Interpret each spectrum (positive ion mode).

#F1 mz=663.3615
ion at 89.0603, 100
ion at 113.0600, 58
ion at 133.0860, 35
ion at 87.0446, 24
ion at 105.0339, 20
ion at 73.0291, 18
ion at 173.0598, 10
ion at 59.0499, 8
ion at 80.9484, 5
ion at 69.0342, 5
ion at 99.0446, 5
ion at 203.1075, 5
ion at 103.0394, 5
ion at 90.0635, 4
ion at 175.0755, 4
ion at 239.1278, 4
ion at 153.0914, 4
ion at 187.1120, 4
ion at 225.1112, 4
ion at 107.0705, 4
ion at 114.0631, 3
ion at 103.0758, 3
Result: By mass alone: 89.0603 C4H9O2+, 87.0446 C4H7O2+, 73.0291 C3H5O2+, 59.0499 C3H7O+. Candidate ion formulas, none certain: C32H55O14+, score 0.10. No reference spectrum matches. Observed at 518 s.

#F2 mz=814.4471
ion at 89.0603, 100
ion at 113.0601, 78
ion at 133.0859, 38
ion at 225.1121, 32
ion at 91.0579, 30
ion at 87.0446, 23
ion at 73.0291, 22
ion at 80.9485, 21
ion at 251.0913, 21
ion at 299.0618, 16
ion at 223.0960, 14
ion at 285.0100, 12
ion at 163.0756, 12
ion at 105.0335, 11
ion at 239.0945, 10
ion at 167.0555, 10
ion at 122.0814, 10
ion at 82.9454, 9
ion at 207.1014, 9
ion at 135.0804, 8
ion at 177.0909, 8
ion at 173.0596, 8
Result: By mass alone: 122.0814 C4H12NO3+, 89.0603 C4H9O2+, 87.0446 C4H7O2+, 73.0291 C3H5O2+. Formula: undetermined. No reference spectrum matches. Observed at 518 s.

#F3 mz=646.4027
ion at 89.0603, 100 C4H9O2+
ion at 173.0597, 70
ion at 113.0600, 63 C6H9O2+
ion at 133.0860, 36
ion at 105.0339, 23 C7H5O+
ion at 87.0446, 22 C4H7O2+
ion at 157.0860, 18 C8H13O3+
ion at 73.0291, 15 C3H5O2+
ion at 217.0859, 14 C13H13O3+
ion at 169.1013, 6 C13H13+
ion at 59.0499, 5 C3H7O+
ion at 211.1482, 4 C16H19+
ion at 90.0636, 4
ion at 255.1382, 4 C17H19O2+
ion at 69.0342, 4 C4H5O+
ion at 114.0633, 4
ion at 189.0911, 4
ion at 177.1127, 3
ion at 107.0704, 3
ion at 122.0814, 3
ion at 153.0906, 3
ion at 73.0655, 3
Result: Best ion formula, uncertain: C29H60NO14+. The call may need more than this one scan. Confidence 0.58. Observed at 520 s.

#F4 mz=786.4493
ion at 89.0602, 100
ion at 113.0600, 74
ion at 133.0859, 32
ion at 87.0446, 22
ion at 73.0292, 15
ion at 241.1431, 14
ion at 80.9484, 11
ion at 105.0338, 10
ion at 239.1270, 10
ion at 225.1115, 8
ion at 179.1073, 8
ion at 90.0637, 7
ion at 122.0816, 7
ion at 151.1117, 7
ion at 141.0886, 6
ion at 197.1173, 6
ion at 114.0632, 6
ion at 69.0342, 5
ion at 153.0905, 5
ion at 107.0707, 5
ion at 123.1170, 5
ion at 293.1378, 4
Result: By mass alone: 122.0816 C4H12NO3+, 89.0602 C4H9O2+, 87.0446 C4H7O2+, 73.0292 C3H5O2+. Formula: undetermined. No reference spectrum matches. Observed at 516 s.

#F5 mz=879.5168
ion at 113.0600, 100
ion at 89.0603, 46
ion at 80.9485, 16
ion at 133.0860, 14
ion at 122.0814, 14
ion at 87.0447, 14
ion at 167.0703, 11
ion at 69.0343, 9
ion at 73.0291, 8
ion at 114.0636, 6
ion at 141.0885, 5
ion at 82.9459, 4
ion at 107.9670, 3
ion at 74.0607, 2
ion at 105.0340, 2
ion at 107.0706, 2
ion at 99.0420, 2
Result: By mass alone: 122.0814 C4H12NO3+, 89.0603 C4H9O2+, 87.0447 C4H7O2+, 73.0291 C3H5O2+. Formula: undetermined. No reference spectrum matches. Observed at 517 s.

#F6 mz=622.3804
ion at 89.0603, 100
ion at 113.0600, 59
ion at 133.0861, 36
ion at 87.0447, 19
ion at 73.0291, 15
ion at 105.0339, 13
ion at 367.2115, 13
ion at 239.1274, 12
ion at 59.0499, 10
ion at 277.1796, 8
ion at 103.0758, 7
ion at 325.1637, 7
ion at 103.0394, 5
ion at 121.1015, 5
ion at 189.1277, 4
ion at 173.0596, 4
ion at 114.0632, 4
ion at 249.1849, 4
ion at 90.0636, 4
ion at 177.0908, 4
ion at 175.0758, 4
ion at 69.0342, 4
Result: By mass alone: 89.0603 C4H9O2+, 87.0447 C4H7O2+, 73.0291 C3H5O2+, 59.0499 C3H7O+. Candidate ion formulas, none certain: C30H56NO12+, score 0.25. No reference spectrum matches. Observed at 515 s.

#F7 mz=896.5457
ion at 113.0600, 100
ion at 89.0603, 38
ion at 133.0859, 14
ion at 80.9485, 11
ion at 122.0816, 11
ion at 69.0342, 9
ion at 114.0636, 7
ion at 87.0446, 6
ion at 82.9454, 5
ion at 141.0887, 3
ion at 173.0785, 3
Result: By mass alone: 122.0816 C4H12NO3+, 89.0603 C4H9O2+, 87.0446 C4H7O2+. Formula: undetermined. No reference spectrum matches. Observed at 515 s.

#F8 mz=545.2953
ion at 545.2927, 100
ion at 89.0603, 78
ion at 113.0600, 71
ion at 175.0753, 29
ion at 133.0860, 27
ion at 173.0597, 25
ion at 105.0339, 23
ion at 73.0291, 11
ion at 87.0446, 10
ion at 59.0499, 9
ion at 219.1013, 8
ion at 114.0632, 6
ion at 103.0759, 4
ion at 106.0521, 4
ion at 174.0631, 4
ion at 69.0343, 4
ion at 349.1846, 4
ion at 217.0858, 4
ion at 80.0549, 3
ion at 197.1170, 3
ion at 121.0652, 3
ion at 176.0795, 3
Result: By mass alone: 89.0603 C4H9O2+, 87.0446 C4H7O2+, 73.0291 C3H5O2+, 59.0499 C3H7O+. Candidate ion formulas, none certain: C27H45O11+, score 0.33. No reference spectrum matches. Observed at 519 s.

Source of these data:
Sample origin: Theonella swinhoei
Acquired on: Q Exactive
Study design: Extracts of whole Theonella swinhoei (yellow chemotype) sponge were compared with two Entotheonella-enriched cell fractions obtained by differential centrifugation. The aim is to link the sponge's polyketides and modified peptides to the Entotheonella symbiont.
Strain: yellow chemotype
Title: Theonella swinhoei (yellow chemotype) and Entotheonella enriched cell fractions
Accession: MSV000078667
